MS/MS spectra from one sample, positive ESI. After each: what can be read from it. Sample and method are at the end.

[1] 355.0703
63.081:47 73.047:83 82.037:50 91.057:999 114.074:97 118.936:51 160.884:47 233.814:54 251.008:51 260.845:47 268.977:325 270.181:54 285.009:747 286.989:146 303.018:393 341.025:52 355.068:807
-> Reads as siloxane background ion. A better scan would help confirm this. Retention 0.1 min.

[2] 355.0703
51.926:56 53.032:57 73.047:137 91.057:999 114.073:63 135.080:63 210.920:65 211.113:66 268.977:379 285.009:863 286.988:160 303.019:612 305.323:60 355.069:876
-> Reads as siloxane background ion. Retention 0.1 min.

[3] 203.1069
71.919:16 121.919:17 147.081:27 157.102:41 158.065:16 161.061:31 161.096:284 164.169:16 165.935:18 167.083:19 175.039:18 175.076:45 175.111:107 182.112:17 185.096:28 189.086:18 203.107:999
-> Composition C13H15O2+; not identified further. A better scan would help confirm this. Retention 0.1 min.
Structure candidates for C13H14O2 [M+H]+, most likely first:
- octadecanoyl-[ACP], C=C(C)C1Cc2cc(C(C)=O)ccc2O1, p=0.14
- not listed, p=0.86
Peak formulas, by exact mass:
- 147.081 = C10H11O+ (C3H4O lost)
- 161.096 = C11H13O+ (C2H2O lost)
- 175.076 = C11H11O2+ (C2H4 lost)
- 175.111 = C12H15O+ (CO lost)
- 185.096 = C13H13O+ (H2O lost)
- 203.107 = precursor

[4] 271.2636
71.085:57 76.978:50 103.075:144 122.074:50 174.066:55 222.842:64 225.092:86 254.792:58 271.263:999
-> Composition C17H35O2+; not identified further. A better scan would help confirm this. Retention 0.1 min.

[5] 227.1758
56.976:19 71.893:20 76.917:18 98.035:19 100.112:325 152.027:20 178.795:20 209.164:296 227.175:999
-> [M+H]+ of C12H22N2O2; best candidate, uncertain: 1,8-diazacyclotetradecane-2,7-dione, O=C1CCCCC(=O)NCCCCCCN1. Retention 0.1 min.
Structure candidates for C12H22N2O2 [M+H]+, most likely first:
- 1,8-diazacyclotetradecane-2,7-dione, O=C1CCCCC(=O)NCCCCCCN1, p=0.62
- not listed, p=0.38
Peak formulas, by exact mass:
- 100.112 = C6H14N+
- 209.164 = C12H21N2O+ (H2O lost)
- 227.175 = precursor

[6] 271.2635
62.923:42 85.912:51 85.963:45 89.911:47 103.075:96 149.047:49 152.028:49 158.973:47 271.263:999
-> Likely formula C17H34O2 ([M+H]+, ion C17H35O2+). Retention 0.2 min.

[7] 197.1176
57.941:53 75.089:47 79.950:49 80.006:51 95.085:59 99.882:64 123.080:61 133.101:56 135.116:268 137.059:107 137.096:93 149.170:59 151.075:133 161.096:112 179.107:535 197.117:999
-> Likely Loliolide, CC1(C)CC(O)CC2(C)OC(=O)C=C12 or a close isomer (C11H16O3, [M+H]+). Retention 0.2 min.
Structure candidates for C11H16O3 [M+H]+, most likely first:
- Loliolide, CC1(C)CC(O)CC2(C)OC(=O)C=C12, p=0.41
- not listed, p=0.59
Peak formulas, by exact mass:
- 95.085 = C7H11+
- 123.080 = C8H11O+ (C3H6O2 lost)
- 133.101 = C10H13+ (CH2O2 + H2O lost)
- 135.116 = C10H15+ (CH2O3 lost)
- 137.059 = C8H9O2+ (C3H8O lost)
- 137.096 = C9H13O+ (C2H4O2 lost)
- 151.075 = C9H11O2+ (C2H6O lost)
- 161.096 = C11H13O+ (2 H2O lost)
- 179.107 = C11H15O2+ (H2O lost)
- 197.117 = precursor

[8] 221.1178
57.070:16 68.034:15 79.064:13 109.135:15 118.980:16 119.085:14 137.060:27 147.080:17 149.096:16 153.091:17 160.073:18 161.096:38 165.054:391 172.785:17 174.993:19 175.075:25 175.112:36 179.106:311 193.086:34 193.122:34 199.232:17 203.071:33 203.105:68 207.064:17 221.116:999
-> Likely formula C13H16O3 ([M+H]+, ion C13H17O3+). Retention 0.2 min.
Peak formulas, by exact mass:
- 57.070 = C4H9+
- 137.060 = C8H9O2+ (C5H8O lost)
- 147.080 = C10H11O+ (C3H6O2 lost)
- 149.096 = C10H13O+ (C3H4O2 lost)
- 153.091 = C9H13O2+ (C4H4O lost)
- 161.096 = C11H13O+ (C2H4O2 lost)
- 165.054 = C9H9O3+ (C4H8 lost)
- 175.075 = C11H11O2+ (C2H6O lost)
- 179.106 = C11H15O2+ (C2H2O lost)
- 193.086 = C11H13O3+ (C2H4 lost)
- 193.122 = C12H17O2+ (CO lost)
- 203.105 = C13H15O2+ (H2O lost)
- 221.116 = precursor

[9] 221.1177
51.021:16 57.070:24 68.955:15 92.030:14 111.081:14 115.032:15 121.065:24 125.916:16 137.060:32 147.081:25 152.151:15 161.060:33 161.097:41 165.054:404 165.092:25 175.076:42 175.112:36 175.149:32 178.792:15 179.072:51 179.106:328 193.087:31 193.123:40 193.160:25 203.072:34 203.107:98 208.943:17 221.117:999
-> Likely formula C13H16O3 ([M+H]+, ion C13H17O3+). Retention 0.3 min.
Peak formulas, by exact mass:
- 57.070 = C4H9+
- 121.065 = C8H9O+
- 137.060 = C8H9O2+ (C5H8O lost)
- 161.060 = C10H9O2+ (C3H8O lost)
- 165.054 = C9H9O3+ (C4H8 lost)
- 175.112 = C12H15O+ (CH2O2 lost)
- 179.106 = C11H15O2+ (C2H2O lost)
- 203.107 = C13H15O2+ (H2O lost)
- 221.117 = precursor

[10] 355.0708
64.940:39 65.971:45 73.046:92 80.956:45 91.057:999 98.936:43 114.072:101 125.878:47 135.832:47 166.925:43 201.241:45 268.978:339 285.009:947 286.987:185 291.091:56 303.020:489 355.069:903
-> Reads as siloxane background ion. A better scan would help confirm this. Retention 0.3 min.

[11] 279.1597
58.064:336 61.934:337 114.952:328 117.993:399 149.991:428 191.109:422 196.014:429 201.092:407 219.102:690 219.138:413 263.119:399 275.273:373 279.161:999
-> Composition C16H23O4+; not identified further. A better scan would help confirm this. Retention 0.3 min.

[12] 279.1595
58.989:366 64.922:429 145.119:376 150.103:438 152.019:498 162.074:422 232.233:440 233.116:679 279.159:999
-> Composition C16H23O4+; not identified further. A better scan would help confirm this. Retention 0.3 min.

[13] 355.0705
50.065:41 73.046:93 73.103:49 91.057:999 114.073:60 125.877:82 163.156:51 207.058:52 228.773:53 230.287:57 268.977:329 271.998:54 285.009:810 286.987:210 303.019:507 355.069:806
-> Reads as siloxane background ion. A better scan would help confirm this. Retention 0.3 min.

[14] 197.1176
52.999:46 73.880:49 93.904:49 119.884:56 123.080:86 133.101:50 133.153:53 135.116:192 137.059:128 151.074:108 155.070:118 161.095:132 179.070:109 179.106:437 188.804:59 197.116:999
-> Likely Loliolide, CC1(C)CC(O)CC2(C)OC(=O)C=C12 or a close isomer (C11H16O3, [M+H]+). Retention 0.4 min.
Structure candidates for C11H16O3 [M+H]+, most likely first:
- Loliolide, CC1(C)CC(O)CC2(C)OC(=O)C=C12, p=0.44
- not listed, p=0.56
Peak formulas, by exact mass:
- 123.080 = C8H11O+ (C3H6O2 lost)
- 133.101 = C10H13+ (CH2O2 + H2O lost)
- 135.116 = C10H15+ (CH2O3 lost)
- 137.059 = C8H9O2+ (C3H8O lost)
- 151.074 = C9H11O2+ (C2H6O lost)
- 155.070 = C8H11O3+ (C3H6 lost)
- 161.095 = C11H13O+ (2 H2O lost)
- 179.106 = C11H15O2+ (H2O lost)
- 197.116 = precursor

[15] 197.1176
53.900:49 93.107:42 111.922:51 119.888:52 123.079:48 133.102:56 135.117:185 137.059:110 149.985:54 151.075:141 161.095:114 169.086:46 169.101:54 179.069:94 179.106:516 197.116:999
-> Likely Loliolide, CC1(C)CC(O)CC2(C)OC(=O)C=C12 or a close isomer (C11H16O3, [M+H]+). Retention 0.4 min.
Structure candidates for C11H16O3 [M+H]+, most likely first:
- Loliolide, CC1(C)CC(O)CC2(C)OC(=O)C=C12, p=0.42
- not listed, p=0.58
Peak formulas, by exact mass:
- 123.079 = C8H11O+ (C3H6O2 lost)
- 133.102 = C10H13+ (CH2O2 + H2O lost)
- 135.117 = C10H15+ (CH2O3 lost)
- 137.059 = C8H9O2+ (C3H8O lost)
- 151.075 = C9H11O2+ (C2H6O lost)
- 161.095 = C11H13O+ (2 H2O lost)
- 169.086 = C9H13O3+ (C2H4 lost)
- 179.106 = C11H15O2+ (H2O lost)
- 197.116 = precursor

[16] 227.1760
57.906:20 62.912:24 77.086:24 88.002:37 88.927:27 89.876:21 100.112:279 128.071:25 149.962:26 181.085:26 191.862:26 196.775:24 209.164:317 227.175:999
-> Composition C12H23N2O2+; not identified further. A better scan would help confirm this. Retention 0.4 min.
Structure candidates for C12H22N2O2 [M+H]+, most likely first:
- 1,8-diazacyclotetradecane-2,7-dione, O=C1CCCCC(=O)NCCCCCCN1, p=0.16
- not listed, p=0.84
Peak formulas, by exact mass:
- 100.112 = C6H14N+
- 128.071 = C6H10NO2+ (C6H13N lost)
- 209.164 = C12H21N2O+ (H2O lost)
- 227.175 = precursor

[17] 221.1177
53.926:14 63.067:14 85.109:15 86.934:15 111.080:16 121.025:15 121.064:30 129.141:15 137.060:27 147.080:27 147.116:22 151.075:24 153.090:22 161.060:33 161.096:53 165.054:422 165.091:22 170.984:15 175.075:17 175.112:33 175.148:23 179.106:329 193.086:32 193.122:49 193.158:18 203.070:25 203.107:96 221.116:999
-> Likely formula C13H16O3 ([M+H]+, ion C13H17O3+). Retention 0.4 min.
Peak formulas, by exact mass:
- 121.064 = C8H9O+
- 137.060 = C8H9O2+ (C5H8O lost)
- 147.080 = C10H11O+ (C3H6O2 lost)
- 147.116 = C11H15+ (C2H2O3 lost)
- 151.075 = C9H11O2+ (C4H6O lost)
- 153.090 = C9H13O2+ (C4H4O lost)
- 161.060 = C10H9O2+ (C3H8O lost)
- 161.096 = C11H13O+ (C2H4O2 lost)
- 165.054 = C9H9O3+ (C4H8 lost)
- 165.091 = C10H13O2+ (C3H4O lost)
- 175.112 = C12H15O+ (CH2O2 lost)
- 179.106 = C11H15O2+ (C2H2O lost)
- 193.122 = C12H17O2+ (CO lost)
- 203.107 = C13H15O2+ (H2O lost)
- 221.116 = precursor

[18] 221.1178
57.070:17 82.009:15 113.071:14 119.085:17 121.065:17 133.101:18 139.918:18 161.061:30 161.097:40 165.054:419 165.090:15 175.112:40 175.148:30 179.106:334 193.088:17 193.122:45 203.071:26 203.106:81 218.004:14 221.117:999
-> Likely formula C13H16O3 ([M+H]+, ion C13H17O3+). Retention 0.5 min.
Peak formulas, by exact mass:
- 57.070 = C4H9+
- 121.065 = C8H9O+
- 133.101 = C10H13+ (C3H4O3 lost)
- 165.054 = C9H9O3+ (C4H8 lost)
- 175.112 = C12H15O+ (CH2O2 lost)
- 179.106 = C11H15O2+ (C2H2O lost)
- 193.122 = C12H17O2+ (CO lost)
- 203.106 = C13H15O2+ (H2O lost)
- 221.117 = precursor

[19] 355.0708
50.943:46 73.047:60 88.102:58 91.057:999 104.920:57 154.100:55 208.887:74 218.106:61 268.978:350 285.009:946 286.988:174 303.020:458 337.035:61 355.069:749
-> Reads as siloxane background ion. Retention 0.5 min.

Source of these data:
Source given for the study: environmental samples
Acquired on: LTQ Orbitrap Elite
Material: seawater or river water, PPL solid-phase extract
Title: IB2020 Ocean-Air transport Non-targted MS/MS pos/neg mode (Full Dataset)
